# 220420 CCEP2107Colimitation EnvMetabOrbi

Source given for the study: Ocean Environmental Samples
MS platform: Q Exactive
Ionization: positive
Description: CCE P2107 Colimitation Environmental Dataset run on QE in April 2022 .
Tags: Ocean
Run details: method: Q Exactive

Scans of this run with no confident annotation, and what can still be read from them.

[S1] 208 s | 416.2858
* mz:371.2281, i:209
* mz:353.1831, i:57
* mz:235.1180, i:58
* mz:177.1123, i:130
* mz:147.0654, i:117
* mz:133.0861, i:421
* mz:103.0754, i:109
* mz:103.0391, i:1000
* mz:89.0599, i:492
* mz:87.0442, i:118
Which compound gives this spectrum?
Likely formula C18H38O9 ([M+NH4]+, ion C18H42NO9+). Likely class: Organooxygen compounds. Confidence 0.76.
Peak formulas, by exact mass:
87.0442 C4H7O2+
89.0599 C4H9O2+
103.0391 C4H7O3+
103.0754 C5H11O2+
133.0861 C6H13O3+
147.0654 C6H11O4+
177.1123 C8H17O4+
371.2281 C16H35O9+ (C2H7N lost)

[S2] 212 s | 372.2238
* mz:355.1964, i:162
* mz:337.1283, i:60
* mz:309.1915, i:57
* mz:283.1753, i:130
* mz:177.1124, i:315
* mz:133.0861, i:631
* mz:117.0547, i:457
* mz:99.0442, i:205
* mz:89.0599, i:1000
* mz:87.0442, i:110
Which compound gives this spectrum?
[M+NH4]+ of C15H30O9; a weak lead is COC(=O)COCCOCCOCCOCCOCCOCCO or something close to it. Likely class: Carboxylic acids and derivatives. Confidence 0.51.
Peak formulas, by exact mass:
87.0442 C4H7O2+
89.0599 C4H9O2+
99.0442 C5H7O2+
117.0547 C5H9O3+
133.0861 C6H13O3+
177.1124 C8H17O4+ (C7H17NO5 lost)
283.1753 C12H27O7+ (C3H7NO2 lost)
309.1915 C14H29O7+ (CH5NO2 lost)
355.1964 C15H31O9+ (NH3 lost)
Possible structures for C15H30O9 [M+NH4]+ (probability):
COC(=O)COCCOCCOCCOCCOCCOCCO (16%)
O=C(O)CCOCCOCCOCCOCCOCCOCCO (4%)
not listed (80%)

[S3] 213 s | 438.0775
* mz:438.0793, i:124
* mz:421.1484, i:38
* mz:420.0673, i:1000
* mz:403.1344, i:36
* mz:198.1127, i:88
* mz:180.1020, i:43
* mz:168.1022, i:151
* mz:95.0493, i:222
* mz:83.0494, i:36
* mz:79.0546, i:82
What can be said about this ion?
Mass differences fit H2O to 420.0673. Ranked ion formulas (unconfirmed): C14H22ClNNaO11+ 0.53; C20H21ClNO6S+ 0.37. Top candidate: [M+Na]+ of C14H22ClNO11. If C14H22ClNNaO11+: main product ions: 420.0673 C14H20ClNNaO10+, 198.1127 C10H16NO3+, 180.1020 C10H14NO2+, 168.1022 C9H14NO2+, 95.0493 C6H7O+, 79.0546 C6H7+. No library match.

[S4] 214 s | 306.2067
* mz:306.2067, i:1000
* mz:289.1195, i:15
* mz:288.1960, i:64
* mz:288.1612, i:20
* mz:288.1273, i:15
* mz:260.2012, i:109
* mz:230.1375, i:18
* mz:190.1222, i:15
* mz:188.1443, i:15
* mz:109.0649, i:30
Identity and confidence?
Likely formula C18H27NO3 ([M+H]+, ion C18H28NO3+). Confidence 0.73.
Peak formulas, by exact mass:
109.0649 C7H9O+ (C11H19NO2 lost)
188.1443 C13H18N+ (C5H10O3 lost)
190.1222 C12H16NO+ (C6H12O2 lost)
260.2012 C17H26NO+ (CH2O2 lost)
288.1960 C18H26NO2+ (H2O lost)
306.2067 C18H28NO3+ precursor

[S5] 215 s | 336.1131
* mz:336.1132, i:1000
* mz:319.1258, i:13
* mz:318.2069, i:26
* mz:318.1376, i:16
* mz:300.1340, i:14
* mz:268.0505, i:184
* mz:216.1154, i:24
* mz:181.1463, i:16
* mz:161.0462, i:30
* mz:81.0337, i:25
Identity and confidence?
Mass differences fit C5H8 to 268.0505. Small ions: 81.0337 C5H5O+. No formula scored well. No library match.

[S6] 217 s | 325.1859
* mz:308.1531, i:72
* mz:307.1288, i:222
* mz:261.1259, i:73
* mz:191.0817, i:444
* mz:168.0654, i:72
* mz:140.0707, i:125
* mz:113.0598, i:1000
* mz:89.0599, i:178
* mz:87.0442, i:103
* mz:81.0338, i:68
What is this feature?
Best ion formula, uncertain: C14H29O8+. This ion alone may not settle the call. Confidence 0.52.
Peak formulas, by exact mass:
81.0338 C5H5O+
87.0442 C4H7O2+
89.0599 C4H9O2+
113.0598 C6H9O2+

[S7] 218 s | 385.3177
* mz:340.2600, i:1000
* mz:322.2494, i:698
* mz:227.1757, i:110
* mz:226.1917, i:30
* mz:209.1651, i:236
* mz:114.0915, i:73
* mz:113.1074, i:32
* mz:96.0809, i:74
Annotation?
Mass differences fit C2H7N to 340.2600. Ranked ion formulas (unconfirmed): C20H41N4O3+ 0.79. Top candidate: [M+H]+ of C20H40N4O3. If C20H41N4O3+: main product ions: 340.2600 C18H34N3O3+, 322.2494 C18H32N3O2+, 227.1757 C12H23N2O2+, 209.1651 C12H21N2O+, 114.0915 C6H12NO+, 96.0809 C6H10N+. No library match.

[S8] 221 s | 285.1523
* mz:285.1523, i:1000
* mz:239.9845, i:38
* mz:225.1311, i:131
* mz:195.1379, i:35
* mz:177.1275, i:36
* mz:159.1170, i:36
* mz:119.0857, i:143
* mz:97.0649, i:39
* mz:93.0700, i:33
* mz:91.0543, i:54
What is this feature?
Best ion formula, uncertain: C15H25O3S+. Confidence 0.85.
Peak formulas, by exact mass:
91.0543 C7H7+ (C8H18O3S lost)
93.0700 C7H9+ (C8H16O3S lost)
97.0649 C6H9O+ (C9H16O2S lost)
119.0857 C9H11+ (C6H14O3S lost)
159.1170 C12H15+ (C3H10O3S lost)
177.1275 C12H17O+ (C3H8O2S lost)
195.1379 C12H19O2+ (C3H6OS lost)
225.1311 C13H21OS+ (C2H4O2 lost)
285.1523 C15H25O3S+ precursor

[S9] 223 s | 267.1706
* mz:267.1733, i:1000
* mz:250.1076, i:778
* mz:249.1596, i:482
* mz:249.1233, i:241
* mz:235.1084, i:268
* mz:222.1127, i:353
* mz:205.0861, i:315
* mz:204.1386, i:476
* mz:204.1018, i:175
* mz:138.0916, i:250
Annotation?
Mass differences fit H2O to 249.1596, C2H7N to 222.1127. Small ions: 138.0916 C8H12NO+. No formula scored well. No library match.

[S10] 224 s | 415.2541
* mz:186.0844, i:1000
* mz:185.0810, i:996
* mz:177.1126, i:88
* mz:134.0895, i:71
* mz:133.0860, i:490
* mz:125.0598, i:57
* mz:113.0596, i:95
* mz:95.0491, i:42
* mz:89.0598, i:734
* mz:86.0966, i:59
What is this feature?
Best ion formula, uncertain: C18H39O10+. Confidence 0.57.
Peak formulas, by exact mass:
89.0598 C4H9O2+
95.0491 C6H7O+
113.0596 C6H9O2+
125.0598 C7H9O2+
133.0860 C6H13O3+
177.1126 C8H17O4+
185.0810 C9H13O4+

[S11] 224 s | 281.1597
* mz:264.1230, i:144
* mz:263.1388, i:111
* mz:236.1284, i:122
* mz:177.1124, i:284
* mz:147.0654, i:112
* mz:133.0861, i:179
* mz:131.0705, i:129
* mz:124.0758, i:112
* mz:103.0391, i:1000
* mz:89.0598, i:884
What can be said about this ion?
Ranked ion formulas (unconfirmed): C12H25O7+ 0.57. Top candidate: [M+H]+ of C12H24O7. If C12H25O7+: main product ions: 177.1124 C8H17O4+, 147.0654 C6H11O4+, 133.0861 C6H13O3+, 131.0705 C6H11O3+, 103.0391 C4H7O3+, 89.0598 C4H9O2+. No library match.

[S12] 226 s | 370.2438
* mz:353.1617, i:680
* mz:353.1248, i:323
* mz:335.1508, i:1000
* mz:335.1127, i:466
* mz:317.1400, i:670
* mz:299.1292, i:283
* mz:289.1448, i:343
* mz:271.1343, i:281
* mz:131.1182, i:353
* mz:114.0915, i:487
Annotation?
Best ion formula, uncertain: C16H36NO8+. A better scan would help confirm this. Much of the strong signal is not assigned to this ion.

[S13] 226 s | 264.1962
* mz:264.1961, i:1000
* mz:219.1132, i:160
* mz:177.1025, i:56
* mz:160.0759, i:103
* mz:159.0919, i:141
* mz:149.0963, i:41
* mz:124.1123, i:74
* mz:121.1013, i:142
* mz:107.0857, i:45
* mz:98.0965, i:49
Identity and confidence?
Best ion formula, uncertain: C16H26NO2+.

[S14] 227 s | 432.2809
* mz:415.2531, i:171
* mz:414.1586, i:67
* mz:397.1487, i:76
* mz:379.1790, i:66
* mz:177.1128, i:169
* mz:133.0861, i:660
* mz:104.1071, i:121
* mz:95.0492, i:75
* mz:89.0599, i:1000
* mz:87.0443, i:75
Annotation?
Best ion formula, uncertain: C18H42NO10+. Confidence 0.57.
Peak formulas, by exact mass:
87.0443 C4H7O2+
89.0599 C4H9O2+
95.0492 C6H7O+
104.1071 C5H14NO+
133.0861 C6H13O3+
177.1128 C8H17O4+
415.2531 C18H39O10+ (NH3 lost)

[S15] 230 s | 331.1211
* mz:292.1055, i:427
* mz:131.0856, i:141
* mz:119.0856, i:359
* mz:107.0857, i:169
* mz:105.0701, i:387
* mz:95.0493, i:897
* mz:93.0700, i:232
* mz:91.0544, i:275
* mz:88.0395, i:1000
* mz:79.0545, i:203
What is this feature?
Small ions: 131.0856 C10H11+, 119.0856 C9H11+, 107.0857 C8H11+, 105.0701 C8H9+, 95.0493 C6H7O+, 93.0700 C7H9+, 91.0544 C7H7+, 88.0395 C3H6NO2+, 79.0545 C6H7+. No formula scored well. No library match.

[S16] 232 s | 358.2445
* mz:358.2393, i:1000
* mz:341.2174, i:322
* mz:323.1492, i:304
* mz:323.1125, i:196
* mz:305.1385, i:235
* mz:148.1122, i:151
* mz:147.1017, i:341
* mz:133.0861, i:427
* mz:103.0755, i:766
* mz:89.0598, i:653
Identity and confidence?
Mass differences fit NH3 to 341.2174. Small ions: 148.1122 C10H14N+, 147.1017 C7H15O3+, 133.0861 C6H13O3+, 103.0755 C5H11O2+, 89.0598 C4H9O2+. No formula scored well. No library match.

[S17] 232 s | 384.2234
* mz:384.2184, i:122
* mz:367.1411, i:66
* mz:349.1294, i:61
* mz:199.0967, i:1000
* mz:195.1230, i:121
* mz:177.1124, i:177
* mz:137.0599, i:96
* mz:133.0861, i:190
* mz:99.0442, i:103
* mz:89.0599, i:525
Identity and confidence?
Likely formula C16H30O9 ([M+NH4]+, ion C16H34NO9+). Confidence 0.85.
Peak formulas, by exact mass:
89.0599 C4H9O2+
99.0442 C5H7O2+
133.0861 C6H13O3+
137.0599 C8H9O2+
177.1124 C8H17O4+
195.1230 C8H19O5+ (C8H15NO4 lost)
199.0967 C10H15O4+ (C6H19NO5 lost)

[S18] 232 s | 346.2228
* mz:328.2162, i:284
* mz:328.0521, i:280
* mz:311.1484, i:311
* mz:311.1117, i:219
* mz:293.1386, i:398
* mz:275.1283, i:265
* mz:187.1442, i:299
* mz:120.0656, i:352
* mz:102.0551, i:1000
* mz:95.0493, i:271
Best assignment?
Likely formula C17H31NO6 ([M+H]+, ion C17H32NO6+). Confidence 0.82.
Peak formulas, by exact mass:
95.0493 C6H7O+
102.0551 C4H8NO2+
120.0656 C4H10NO3+

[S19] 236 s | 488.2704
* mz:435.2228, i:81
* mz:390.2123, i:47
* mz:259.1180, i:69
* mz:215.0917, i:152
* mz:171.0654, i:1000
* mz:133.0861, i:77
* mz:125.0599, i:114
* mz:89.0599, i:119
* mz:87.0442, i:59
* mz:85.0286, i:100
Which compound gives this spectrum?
Small ions: 171.0654 C8H11O4+, 133.0861 C6H13O3+, 125.0599 C7H9O2+, 89.0599 C4H9O2+, 87.0442 C4H7O2+, 85.0286 C4H5O2+. No formula scored well. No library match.

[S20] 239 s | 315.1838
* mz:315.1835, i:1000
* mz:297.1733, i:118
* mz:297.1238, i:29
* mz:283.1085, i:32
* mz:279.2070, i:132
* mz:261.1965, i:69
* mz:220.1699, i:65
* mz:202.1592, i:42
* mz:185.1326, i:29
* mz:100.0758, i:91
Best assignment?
Mass differences fit H2O to 297.1733, HCl to 279.2070. Small ions: 100.0758 C5H10NO+. No formula scored well. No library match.

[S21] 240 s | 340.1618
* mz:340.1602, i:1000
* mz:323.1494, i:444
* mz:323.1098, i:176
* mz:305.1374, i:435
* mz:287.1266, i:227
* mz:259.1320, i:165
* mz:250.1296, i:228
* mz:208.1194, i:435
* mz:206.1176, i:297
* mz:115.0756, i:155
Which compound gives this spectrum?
Mass differences fit C5H8O4 to 208.1194. Small ions: 115.0756 C6H11O2+. No formula scored well. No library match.

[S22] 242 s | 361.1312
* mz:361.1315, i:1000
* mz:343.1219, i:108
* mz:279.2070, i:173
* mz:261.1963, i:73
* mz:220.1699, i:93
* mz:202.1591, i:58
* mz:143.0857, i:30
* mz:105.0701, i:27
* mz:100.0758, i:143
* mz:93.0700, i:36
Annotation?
Mass differences fit H2O to 343.1219. Small ions: 143.0857 C11H11+, 105.0701 C8H9+, 100.0758 C5H10NO+, 93.0700 C7H9+. No formula scored well. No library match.

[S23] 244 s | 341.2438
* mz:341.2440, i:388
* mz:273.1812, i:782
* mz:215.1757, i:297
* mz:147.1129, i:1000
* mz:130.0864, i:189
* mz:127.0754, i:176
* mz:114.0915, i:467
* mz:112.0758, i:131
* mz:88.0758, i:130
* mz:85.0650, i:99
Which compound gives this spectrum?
Likely formula C18H32N2O4 ([M+H]+, ion C18H33N2O4+). Confidence 0.80.
Peak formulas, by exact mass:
85.0650 C5H9O+
88.0758 C4H10NO+
112.0758 C6H10NO+
114.0915 C6H12NO+
127.0754 C7H11O2+
130.0864 C6H12NO2+
147.1129 C6H15N2O2+ (C12H18O2 lost)
215.1757 C11H23N2O2+ (C7H10O2 lost)
273.1812 C13H25N2O4+ (C5H8 lost)
341.2440 C18H33N2O4+ precursor

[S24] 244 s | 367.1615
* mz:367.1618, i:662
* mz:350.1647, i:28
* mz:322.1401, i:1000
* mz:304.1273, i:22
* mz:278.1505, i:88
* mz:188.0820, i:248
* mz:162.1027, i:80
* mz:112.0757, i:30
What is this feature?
Best ion formula, uncertain: C16H23N4O6+. Confidence 0.76.
Peak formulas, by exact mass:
162.1027 C9H12N3+
188.0820 C10H10N3O+ (C6H13NO5 lost)
278.1505 C14H20N3O3+ (C2H3NO3 lost)
322.1401 C15H20N3O5+ (CH3NO lost)
367.1618 C16H23N4O6+ precursor

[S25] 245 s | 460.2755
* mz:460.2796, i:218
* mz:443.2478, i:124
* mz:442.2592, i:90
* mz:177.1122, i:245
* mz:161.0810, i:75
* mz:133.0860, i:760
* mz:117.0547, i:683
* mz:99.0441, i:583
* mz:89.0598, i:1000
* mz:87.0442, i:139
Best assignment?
Likely formula C19H38O11 ([M+NH4]+, ion C19H42NO11+). Confidence 0.84.
Peak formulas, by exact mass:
87.0442 C4H7O2+
89.0598 C4H9O2+
99.0441 C5H7O2+
117.0547 C5H9O3+
133.0860 C6H13O3+
161.0810 C7H13O4+
177.1122 C8H17O4+
460.2796 C19H42NO11+ precursor
Possible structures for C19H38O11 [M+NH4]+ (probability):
O=C(O)CCOCCOCCOCCOCCOCCOCCOCCOCCO (30%)
O=C(CCOCCOCCOCCOCCOCCOCCOCCO)OCCO (in silico) (8%)
not listed (62%)

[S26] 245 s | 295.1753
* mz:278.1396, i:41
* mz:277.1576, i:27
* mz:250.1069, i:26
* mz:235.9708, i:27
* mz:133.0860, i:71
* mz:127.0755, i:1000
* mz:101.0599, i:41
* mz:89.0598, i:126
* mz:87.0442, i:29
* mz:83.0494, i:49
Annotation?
Likely formula C13H26O7 ([M+H]+, ion C13H27O7+). Confidence 0.72.
Peak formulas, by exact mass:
83.0494 C5H7O+
89.0598 C4H9O2+
101.0599 C5H9O2+ (C8H18O5 lost)
127.0755 C7H11O2+ (C6H16O5 lost)
133.0860 C6H13O3+ (C7H14O4 lost)

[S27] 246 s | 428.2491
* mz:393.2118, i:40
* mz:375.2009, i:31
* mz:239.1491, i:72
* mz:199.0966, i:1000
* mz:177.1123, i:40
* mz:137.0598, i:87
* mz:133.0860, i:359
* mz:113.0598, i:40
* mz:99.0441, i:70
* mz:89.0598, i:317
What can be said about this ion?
Best ion formula, uncertain: C18H38NO10+. This spectrum alone may not be enough to confirm it. Confidence 0.57.
Peak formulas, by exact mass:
89.0598 C4H9O2+
99.0441 C5H7O2+
113.0598 C6H9O2+
133.0860 C6H13O3+
137.0598 C8H9O2+
199.0966 C10H15O4+
239.1491 C10H23O6+ (C8H15NO4 lost)
393.2118 C18H33O9+ (H2O + NH3 lost)
Possible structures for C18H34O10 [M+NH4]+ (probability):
CCOC(=O)COCCOCCOCCOCCOCCOCC(=O)OCC (12%)
COC(=O)CCOCCOCCOCCOCCOCCOCCC(=O)OC (5%)
O=CCOCCOCCOCCOCCOCCOCCOCCOCC=O (3%)
not listed (80%)

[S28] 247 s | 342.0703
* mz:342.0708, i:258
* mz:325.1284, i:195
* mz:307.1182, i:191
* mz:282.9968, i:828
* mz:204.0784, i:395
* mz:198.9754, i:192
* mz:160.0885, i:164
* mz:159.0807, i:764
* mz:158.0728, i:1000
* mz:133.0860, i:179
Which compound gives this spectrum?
Best ion formula, uncertain: C15H21BrNO3+. Confidence 0.65.
Peak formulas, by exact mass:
158.0728 C11H10O+•
159.0807 C11H11O+ (C4H10BrNO2 lost)
160.0885 C11H12O+•
198.9754 C8H8BrO+ (C7H13NO2 lost)
204.0784 C12H12O3+•
282.9968 C12H12BrO3+ (C3H9N lost)
342.0708 C15H21BrNO3+ precursor

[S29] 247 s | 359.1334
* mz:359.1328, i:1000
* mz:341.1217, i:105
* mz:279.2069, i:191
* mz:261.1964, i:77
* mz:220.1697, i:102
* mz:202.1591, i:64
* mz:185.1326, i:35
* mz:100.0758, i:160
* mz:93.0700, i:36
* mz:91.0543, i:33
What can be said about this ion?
Small ions: 100.0758 C5H10NO+, 93.0700 C7H9+, 91.0543 C7H7+. Ranked ion formulas (unconfirmed): C16H28BrN2O2+ 0.12. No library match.

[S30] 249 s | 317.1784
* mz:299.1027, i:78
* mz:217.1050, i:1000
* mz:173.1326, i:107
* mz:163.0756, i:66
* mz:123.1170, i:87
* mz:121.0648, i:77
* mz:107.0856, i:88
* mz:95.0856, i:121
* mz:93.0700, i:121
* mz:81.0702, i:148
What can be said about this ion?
Small ions: 173.1326 C13H17+, 123.1170 C9H15+, 107.0856 C8H11+, 95.0856 C7H11+, 93.0700 C7H9+, 81.0702 C6H9+. Ranked ion formulas (unconfirmed): C16H29O4S+ 0.40. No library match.
